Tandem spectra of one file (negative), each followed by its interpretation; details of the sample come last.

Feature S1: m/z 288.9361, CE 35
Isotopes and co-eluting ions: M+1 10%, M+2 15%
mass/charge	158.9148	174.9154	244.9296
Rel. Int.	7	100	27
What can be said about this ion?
Reads as inorganic or metal-containing ion. Confidence 0.65. tR 10.4 min.

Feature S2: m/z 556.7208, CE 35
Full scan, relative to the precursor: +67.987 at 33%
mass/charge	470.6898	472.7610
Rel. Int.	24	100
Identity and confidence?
Reads as inorganic or metal-containing ion. Confidence 0.65. tR 11.1 min.

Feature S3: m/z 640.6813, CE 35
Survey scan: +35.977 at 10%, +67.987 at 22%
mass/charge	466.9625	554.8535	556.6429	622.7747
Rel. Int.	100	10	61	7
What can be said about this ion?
Reads as inorganic or metal-containing ion. Confidence 0.65. tR 11.1 min.

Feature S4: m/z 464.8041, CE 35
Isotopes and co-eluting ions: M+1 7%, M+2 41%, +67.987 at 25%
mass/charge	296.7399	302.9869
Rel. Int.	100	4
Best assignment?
Reads as inorganic or metal-containing ion. Confidence 0.65. tR 11.2 min.

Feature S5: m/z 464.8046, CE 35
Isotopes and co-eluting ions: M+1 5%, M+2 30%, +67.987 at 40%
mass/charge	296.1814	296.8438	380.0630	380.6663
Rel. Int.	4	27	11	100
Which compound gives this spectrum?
Reads as inorganic or metal-containing ion. Confidence 0.65. tR 10.6 min.

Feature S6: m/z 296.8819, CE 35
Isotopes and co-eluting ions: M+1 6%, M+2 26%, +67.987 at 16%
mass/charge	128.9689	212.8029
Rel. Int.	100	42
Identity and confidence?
Reads as inorganic or metal-containing ion. A better scan would help confirm this. Confidence 0.78. tR 11.2 min.

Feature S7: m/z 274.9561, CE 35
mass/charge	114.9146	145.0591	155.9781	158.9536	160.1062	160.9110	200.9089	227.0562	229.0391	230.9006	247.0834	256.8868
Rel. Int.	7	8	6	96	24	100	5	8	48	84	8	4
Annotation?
Reads as inorganic or metal-containing ion. A better scan would help confirm this. Confidence 0.78. tR 10.5 min.

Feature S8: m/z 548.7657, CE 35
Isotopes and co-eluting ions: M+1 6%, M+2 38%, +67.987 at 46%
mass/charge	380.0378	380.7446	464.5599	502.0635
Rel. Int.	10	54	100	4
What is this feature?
Reads as inorganic or metal-containing ion. Confidence 0.65. tR 10.6 min.

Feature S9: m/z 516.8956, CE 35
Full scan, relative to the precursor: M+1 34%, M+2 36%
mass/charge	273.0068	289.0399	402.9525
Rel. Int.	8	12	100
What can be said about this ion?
Reads as inorganic or metal-containing ion. A better scan would help confirm this. Confidence 0.78. tR 10.4 min.

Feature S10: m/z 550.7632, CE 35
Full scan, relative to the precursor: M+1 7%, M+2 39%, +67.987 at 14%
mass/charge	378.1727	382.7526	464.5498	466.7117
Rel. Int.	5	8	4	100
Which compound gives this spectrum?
Reads as inorganic or metal-containing ion. Confidence 0.65. tR 11.1 min.

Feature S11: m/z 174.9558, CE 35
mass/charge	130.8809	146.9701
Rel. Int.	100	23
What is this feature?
Reads as inorganic or metal-containing ion. Confidence 0.80. tR 10.3 min.

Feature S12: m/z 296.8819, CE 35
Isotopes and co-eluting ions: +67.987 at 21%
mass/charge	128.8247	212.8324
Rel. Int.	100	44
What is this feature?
Reads as inorganic or metal-containing ion. A better scan would help confirm this. Confidence 0.78. tR 11.1 min.

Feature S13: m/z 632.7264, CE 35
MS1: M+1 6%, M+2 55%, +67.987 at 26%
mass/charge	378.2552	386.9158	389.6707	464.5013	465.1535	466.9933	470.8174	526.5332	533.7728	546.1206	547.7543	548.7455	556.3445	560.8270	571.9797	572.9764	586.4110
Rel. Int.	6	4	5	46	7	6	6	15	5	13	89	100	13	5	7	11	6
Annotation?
Reads as inorganic or metal-containing ion. Confidence 0.65. tR 11.2 min.

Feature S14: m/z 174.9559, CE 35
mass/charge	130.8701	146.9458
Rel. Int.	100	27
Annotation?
Reads as inorganic or metal-containing ion. A better scan would help confirm this. Confidence 0.78. tR 10.3 min.

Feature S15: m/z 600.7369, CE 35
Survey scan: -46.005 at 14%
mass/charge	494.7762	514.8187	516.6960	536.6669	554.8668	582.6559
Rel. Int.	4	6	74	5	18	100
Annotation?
Reads as inorganic or metal-containing ion. Confidence 0.65. tR 11.3 min.

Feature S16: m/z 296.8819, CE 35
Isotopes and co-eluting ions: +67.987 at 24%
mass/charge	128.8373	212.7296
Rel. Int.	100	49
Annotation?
Reads as inorganic or metal-containing ion. A better scan would help confirm this. Confidence 0.78. tR 10.6 min.

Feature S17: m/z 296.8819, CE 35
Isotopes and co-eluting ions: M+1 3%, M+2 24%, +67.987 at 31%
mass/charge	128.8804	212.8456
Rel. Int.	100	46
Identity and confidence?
Reads as inorganic or metal-containing ion. A better scan would help confirm this. Confidence 0.78. tR 10.6 min.

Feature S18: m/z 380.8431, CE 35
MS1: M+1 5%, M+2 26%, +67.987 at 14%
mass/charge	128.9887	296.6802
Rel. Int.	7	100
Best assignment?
Reads as inorganic or metal-containing ion. Confidence 0.80. tR 11.2 min.

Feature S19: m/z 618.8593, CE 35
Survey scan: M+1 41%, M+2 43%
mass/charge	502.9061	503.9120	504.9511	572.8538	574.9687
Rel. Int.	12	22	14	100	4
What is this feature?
Reads as inorganic or metal-containing ion. Confidence 0.65. tR 10.2 min.

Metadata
Listed for the study as a whole: Petroselinum crispum, blank sample
MS platform: LTQ-FT (Thermo Fisher Scientific)
Sample metadata: organism: Petroselinum crispum; cultivar: Paramount; treatment: cultivation shelf grown
Dataset: LC-MS analysis of parsley
